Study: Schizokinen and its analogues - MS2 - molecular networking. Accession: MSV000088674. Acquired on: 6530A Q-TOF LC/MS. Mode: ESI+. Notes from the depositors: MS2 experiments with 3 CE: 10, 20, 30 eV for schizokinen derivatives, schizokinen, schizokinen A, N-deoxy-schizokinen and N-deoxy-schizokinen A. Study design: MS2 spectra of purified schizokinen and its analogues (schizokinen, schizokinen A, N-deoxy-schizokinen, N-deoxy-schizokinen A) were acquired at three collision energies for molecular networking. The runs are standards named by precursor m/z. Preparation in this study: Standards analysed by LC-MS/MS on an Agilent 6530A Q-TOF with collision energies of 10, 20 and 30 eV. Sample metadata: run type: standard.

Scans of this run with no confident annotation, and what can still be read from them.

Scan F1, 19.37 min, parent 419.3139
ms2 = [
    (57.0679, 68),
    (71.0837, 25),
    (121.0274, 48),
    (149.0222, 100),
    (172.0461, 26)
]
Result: [M+H]+ of C26H42O4; a weak lead is Diisononyl phthalate, CC(C)CCCCCCOC(=O)c1ccccc1C(=O)OCCCCCCC(C)C or something close to it. (p = 0.62).
Peaks:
  149.0222: C8H5O3+
  121.0274: C7H5O2+
Structure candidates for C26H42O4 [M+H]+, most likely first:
  Diisononyl phthalate, CC(C)CCCCCCOC(=O)c1ccccc1C(=O)OCCCCCCC(C)C 0.36
  Octyl decyl phthalate, CCCCCCCCCCOC(=O)c1ccccc1C(=O)OCCCCCCCC 0.09
  Dinonyl phthalate, CCCCCCCCCOC(=O)c1ccccc1C(=O)OCCCCCCCCC 0.07
  CC(C)CCCCCCCCOC(=O)c1ccccc1C(=O)OCCCCC(C)C 0.07
  CC(C)CCCCCCCOC(=O)c1ccccc1C(=O)OCCCCCC(C)C 0.04
  something else 0.37

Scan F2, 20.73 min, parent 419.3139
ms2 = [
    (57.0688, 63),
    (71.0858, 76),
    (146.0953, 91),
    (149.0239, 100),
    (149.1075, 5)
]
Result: Ion C26H43O4+, likely [M+H]+ of C26H42O4; structure open.

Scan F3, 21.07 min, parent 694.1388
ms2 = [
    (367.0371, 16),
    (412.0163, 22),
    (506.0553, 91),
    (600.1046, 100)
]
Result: Best ion formula, uncertain: C36H31N3O6P3+. This scan alone may not settle the call.

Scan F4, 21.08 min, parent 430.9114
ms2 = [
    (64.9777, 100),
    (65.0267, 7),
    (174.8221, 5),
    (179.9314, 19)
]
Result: Reads as inorganic or metal-containing ion. (p = 0.65)

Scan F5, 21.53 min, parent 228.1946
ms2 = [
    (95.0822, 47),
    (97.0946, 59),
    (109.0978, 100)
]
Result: Best ion formula, uncertain: C13H26NO2+. This scan alone may not settle the call. Much of the strong signal is not assigned to this ion.

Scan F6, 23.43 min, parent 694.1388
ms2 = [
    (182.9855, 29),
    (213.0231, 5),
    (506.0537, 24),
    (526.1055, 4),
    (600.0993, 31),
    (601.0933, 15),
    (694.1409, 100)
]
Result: Best ion formula, uncertain: C36H31N3O6P3+. This scan alone may not settle the call. (p = 0.64).
Structure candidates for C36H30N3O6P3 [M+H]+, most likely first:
  c1ccc(OP2(Oc3ccccc3)=NP(Oc3ccccc3)(Oc3ccccc3)=NP(Oc3ccccc3)(Oc3ccccc3)=N2)cc1 0.25
  something else 0.75

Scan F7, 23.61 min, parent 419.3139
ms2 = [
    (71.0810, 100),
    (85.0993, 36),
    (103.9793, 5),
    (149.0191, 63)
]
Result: Composition C26H43O4+; not identified further. Much of the strong signal is not assigned to this ion.

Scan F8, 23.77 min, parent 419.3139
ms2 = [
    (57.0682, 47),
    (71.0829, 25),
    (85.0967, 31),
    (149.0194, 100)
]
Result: Composition C26H43O4+; not identified further. This scan alone may not settle the call. Much of the strong signal is not assigned to this ion.

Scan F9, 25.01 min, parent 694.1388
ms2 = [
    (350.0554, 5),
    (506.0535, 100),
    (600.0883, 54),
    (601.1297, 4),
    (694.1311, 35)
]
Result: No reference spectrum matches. Tentative formulas, best first: C33H28NO16+ (100% of fragment height). Assuming C33H28NO16+: peaks explained: 601.1297 C32H25O12+, 506.0535 C21H16NO14+.

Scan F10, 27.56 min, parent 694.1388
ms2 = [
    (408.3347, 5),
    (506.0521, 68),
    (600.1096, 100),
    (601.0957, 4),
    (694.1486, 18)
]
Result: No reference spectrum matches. Tentative formulas, best first: C33H28NO16+ (87% of fragment height). Top candidate: [M+NH4]+ of C33H24O16. Assuming C33H28NO16+: peaks explained: 600.1096 C31H22NO12+, 506.0521 C21H16NO14+.

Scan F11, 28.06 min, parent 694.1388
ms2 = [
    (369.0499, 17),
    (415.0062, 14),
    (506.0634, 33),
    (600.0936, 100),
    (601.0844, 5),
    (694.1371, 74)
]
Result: Best ion formula, uncertain: C36H31N3O6P3+.

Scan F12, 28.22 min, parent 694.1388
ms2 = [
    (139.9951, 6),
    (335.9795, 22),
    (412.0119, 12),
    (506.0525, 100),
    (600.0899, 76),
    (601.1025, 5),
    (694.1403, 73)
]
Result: Best ion formula, uncertain: C36H31N3O6P3+. This scan alone may not settle the call.

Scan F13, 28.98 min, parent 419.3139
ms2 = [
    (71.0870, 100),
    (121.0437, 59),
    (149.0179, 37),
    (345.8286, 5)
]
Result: Best ion formula, uncertain: C26H43O4+.

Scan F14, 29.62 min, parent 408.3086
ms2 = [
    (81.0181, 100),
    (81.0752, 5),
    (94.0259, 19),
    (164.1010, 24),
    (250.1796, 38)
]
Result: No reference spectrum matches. Tentative formulas, best first: C24H42NO4+ (74% of fragment height).
